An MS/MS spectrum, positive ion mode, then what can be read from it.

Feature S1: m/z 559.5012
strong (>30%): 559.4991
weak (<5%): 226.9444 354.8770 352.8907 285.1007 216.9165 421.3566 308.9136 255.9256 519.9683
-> Likely inorganic or metal-containing ion. tR 745 s.

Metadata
Organism: Pseudomonas aeruginosa and Staphylococcus aureus
Instrument: maXis
Preparation in this study: Ethyl acetate extraction of cultures; LC-MS on a maXis qTOF instrument.
Extract: ethyl acetate
Treatment: co-culture
Genotype: wild type (S. aureus JE2)
Data set: Extractions of P. aeruginosa CF and S. aureus JE2 interactions
Accession: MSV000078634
